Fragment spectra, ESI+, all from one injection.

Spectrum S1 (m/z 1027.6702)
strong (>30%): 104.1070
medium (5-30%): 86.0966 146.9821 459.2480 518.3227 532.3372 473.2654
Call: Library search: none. Formula: undetermined. By mass alone: 104.1070 C5H14NO+, 86.0966 C5H12N+. Observed at 6.4 min.

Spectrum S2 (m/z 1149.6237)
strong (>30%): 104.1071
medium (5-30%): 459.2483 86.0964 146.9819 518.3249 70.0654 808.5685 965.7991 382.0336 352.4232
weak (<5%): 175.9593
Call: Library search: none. Formula: undetermined. By mass alone: 104.1071 C5H14NO+, 86.0964 C5H12N+, 70.0654 C4H8N+. Observed at 6.4 min.

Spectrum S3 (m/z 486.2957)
strong (>30%): 443.2530 [C21H41NaO6P+ loss of C2H5N] 146.9819 [C2H5NaO4P+] 176.9924 [C3H7NaO5P+] 313.2740 [C19H37O3+]
medium (5-30%): 95.0860 [C7H11+] 425.2417 [C21H39NaO5P+ loss of C2H7NO] 104.1075 [C5H14NO+] 314.2783 339.2899 [C21H39O3+] 69.0703 [C5H9+] 83.0858 [C6H11+] 91.9312 227.9801
weak (<5%): 57.0702 [C4H9+]
Call: Ion formula C23H46NNaO6P+; adduct and structure open. A better scan would help confirm this. (p = 0.91). Observed at 6.4 min.

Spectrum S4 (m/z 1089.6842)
strong (>30%): 104.1070 [C5H14NO+]
medium (5-30%): 86.0966 [C5H12N+] 184.0734 146.9820 [C2H5NaO4P+] 459.2486
Call: Tentatively the lipid LPC 19:2 (C27H52NO7P, [2M+Na]+). Another ion of the same compound would help confirm this. (p = 0.89). Observed at 6.4 min.

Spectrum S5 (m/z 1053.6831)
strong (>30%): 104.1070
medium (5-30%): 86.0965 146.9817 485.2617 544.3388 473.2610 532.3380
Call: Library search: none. Formula: undetermined. By mass alone: 104.1070 C5H14NO+, 86.0965 C5H12N+. Observed at 6.4 min.

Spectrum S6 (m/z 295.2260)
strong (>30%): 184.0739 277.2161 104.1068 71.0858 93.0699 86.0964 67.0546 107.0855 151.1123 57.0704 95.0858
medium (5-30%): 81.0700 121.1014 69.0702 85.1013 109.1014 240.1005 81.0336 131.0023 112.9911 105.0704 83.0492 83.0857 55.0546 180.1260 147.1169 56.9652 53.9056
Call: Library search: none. Formula: undetermined. Neutral losses: H2O to 277.2161. By mass alone: 151.1123 C10H15O+, 147.1169 C11H15+, 121.1014 C9H13+, 109.1014 C8H13+, 107.0855 C8H11+, 105.0704 C8H9+, 104.1068 C5H14NO+, 95.0858 C7H11+, 93.0699 C7H9+, 86.0964 C5H12N+, 85.1013 C6H13+, 83.0857 C6H11+, 83.0492 C5H7O+, 81.0700 C6H9+, 81.0336 C5H5O+, 71.0858 C5H11+, 69.0702 C5H9+, 67.0546 C5H7+, 57.0704 C4H9+, 55.0546 C4H7+. Observed at 6.4 min.

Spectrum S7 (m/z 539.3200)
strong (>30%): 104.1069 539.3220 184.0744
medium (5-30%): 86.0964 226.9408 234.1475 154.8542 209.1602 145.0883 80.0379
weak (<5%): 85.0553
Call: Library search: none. Formula: undetermined. By mass alone: 104.1069 C5H14NO+, 86.0964 C5H12N+. Observed at 6.5 min.

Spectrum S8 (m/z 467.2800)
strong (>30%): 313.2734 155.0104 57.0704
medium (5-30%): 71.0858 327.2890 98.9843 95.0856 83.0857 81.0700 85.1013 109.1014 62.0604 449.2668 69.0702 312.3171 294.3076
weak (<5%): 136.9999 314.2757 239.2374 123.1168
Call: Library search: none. Formula: undetermined. By mass alone: 109.1014 C8H13+, 95.0856 C7H11+, 85.1013 C6H13+, 83.0857 C6H11+, 81.0700 C6H9+, 71.0858 C5H11+, 69.0702 C5H9+, 62.0604 C2H8NO+, 57.0704 C4H9+. Observed at 6.5 min.

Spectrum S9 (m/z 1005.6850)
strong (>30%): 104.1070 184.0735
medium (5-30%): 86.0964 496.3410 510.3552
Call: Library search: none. Formula: undetermined. By mass alone: 104.1070 C5H14NO+, 86.0964 C5H12N+. Observed at 6.5 min.

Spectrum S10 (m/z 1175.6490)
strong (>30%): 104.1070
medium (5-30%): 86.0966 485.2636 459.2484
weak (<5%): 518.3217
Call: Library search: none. Formula: undetermined. By mass alone: 104.1070 C5H14NO+, 86.0966 C5H12N+. Observed at 6.5 min.

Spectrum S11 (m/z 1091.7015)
strong (>30%): 104.1071 [C5H14NO+]
medium (5-30%): 86.0964 [C5H12N+] 184.0737 [C5H15NO4P+] 146.9819 544.3366 485.2629
Call: Tentatively the lipid LPC 20:3 (C28H52NO7P, [2M+H]+). Another ion of the same compound would help confirm this. (p = 0.66). Observed at 6.5 min.

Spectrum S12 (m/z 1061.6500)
strong (>30%): 104.1070 [C5H14NO+]
medium (5-30%): 86.0966 [C5H12N+] 146.9822 [C2H5NaO4P+] 518.3237 239.2386 414.1201
weak (<5%): 887.6894 635.9514 477.5665 195.0286 175.2273 144.0114 250.1540 78.9972
Call: Likely the lipid LPC 18:2 (C26H50NO7P, [2M+Na]+). Another ion of the same compound would help confirm this. (p = 0.78). Observed at 6.5 min.

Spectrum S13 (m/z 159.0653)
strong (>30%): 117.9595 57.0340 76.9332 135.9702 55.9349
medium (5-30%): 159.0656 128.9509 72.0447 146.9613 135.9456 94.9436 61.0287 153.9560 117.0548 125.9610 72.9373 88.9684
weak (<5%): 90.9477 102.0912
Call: Likely formula C7H10O4 ([M+H]+, ion C7H11O4+). Observed at 6.5 min.

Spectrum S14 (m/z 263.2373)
strong (>30%): 263.2365 [precursor] 81.0701 [C6H9+] 95.0855 [C7H11+] 109.1013 [C8H13+] 245.2263 [C18H29+ loss of H2O] 67.0546 [C5H7+]
medium (5-30%): 133.1014 [C10H13+] 135.1167 [C10H15+] 93.0701 [C7H9+] 69.0703 [C5H9+] 119.0856 [C9H11+] 121.1016 [C9H13+] 57.0703 [C4H9+] 123.1169 [C9H15+] 107.0857 [C8H11+] 161.1336 105.0697 [C8H9+] 79.0542 [C6H7+] 83.0857 [C6H11+] 91.0546 [C7H7+] 95.0493 [C6H7O+] 123.0799 [C8H11O+]
weak (<5%): 181.8527 129.0427 162.8951 118.0402 162.8439 55.0547 [C4H7+]
Call: Ion formula C18H31O+; adduct and structure open. Likely class: Fatty Acyls. (p = 1.00). Observed at 6.5 min.

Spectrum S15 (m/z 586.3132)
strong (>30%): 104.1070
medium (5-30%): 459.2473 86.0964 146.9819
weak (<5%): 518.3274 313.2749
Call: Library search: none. Formula: undetermined. By mass alone: 104.1070 C5H14NO+, 86.0964 C5H12N+. Observed at 6.5 min.

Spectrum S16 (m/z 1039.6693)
strong (>30%): 104.1070 [C5H14NO+]
medium (5-30%): 146.9818 86.0965 [C5H12N+] 485.2638 459.2487 [C25H35N2O6+] 518.3213 544.3375
Call: Likely the lipid LPC 18:2 (C26H50NO7P, [2M+H]+). Another ion of the same compound would help confirm this. (p = 0.82). Observed at 6.5 min.

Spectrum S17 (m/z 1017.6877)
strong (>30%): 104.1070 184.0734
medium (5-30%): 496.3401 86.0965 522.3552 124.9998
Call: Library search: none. Formula: undetermined. By mass alone: 104.1070 C5H14NO+, 86.0965 C5H12N+. Observed at 6.5 min.

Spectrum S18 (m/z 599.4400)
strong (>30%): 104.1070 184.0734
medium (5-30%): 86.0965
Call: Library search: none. Formula: undetermined. By mass alone: 104.1070 C5H14NO+, 86.0965 C5H12N+. Observed at 6.6 min.

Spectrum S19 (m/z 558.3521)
strong (>30%): 104.1070 [C5H14NO+]
medium (5-30%): 499.2804 [C24H45NaO7P+ loss of C3H9N] 86.0966 [C5H12N+] 146.9818 [C2H5NaO4P+] 558.3538 [precursor]
Call: Tentatively the lipid LPC 19:1 (C27H54NO7P, [M+Na]+). (p = 0.51). Observed at 6.6 min.

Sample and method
Sample origin: Mus musculus
Acquired on: Q Exactive
Preparation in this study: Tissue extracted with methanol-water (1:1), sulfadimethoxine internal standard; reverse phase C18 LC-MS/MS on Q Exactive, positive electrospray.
Extract: methanol-water (1:1)
Method: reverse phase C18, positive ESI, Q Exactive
Material: duodenum
Dataset: ABX 3D Mouse Plates 1-16
